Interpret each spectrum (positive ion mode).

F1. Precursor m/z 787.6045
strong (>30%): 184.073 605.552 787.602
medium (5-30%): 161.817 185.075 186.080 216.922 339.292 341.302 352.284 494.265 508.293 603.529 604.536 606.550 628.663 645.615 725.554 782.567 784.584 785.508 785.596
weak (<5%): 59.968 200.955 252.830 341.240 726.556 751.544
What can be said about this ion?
Best ion formula, uncertain: C44H85NO8P+. What was isolated is the M+1 isotope of that ion. Observed at 8.8 min.

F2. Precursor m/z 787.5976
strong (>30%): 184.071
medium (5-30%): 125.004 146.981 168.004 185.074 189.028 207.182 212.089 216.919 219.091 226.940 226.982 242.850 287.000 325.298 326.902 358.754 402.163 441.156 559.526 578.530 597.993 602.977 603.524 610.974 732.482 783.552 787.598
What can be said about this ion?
Best ion formula, uncertain: C43H84N2O8P+. Observed at 10.7 min.

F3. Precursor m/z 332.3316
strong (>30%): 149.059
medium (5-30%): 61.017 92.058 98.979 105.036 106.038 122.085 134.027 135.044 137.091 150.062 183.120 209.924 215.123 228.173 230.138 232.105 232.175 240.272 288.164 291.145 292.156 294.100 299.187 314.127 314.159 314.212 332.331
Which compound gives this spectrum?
Best ion formula, uncertain: C23H42N+. The call may need more than this one scan. Much of the strong signal is not assigned to this ion. Observed at 11.8 min.

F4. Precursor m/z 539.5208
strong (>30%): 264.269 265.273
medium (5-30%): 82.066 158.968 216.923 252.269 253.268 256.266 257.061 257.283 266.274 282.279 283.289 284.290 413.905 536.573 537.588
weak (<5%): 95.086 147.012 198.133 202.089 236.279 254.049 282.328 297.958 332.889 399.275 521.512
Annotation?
Tentatively the lipid Cer 34:1;O2 (C34H67NO3, [M+H]+). What was isolated is the M+1 isotope of that ion. Observed at 12.5 min.

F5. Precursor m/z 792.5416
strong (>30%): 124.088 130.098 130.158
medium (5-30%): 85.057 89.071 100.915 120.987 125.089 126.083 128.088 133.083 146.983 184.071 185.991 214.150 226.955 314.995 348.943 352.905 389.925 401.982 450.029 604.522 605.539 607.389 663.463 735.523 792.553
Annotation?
Fragments with one fitting formula: 130.158 C8H20N+, 89.071 C3H9N2O+. Observed at 12.7 min.

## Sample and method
Source: Homo sapiens
Mass spectrometer: maXis
Material: sputum
Method: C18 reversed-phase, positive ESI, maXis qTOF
Study: Cross Sectional CF Sputum Samples
MassIVE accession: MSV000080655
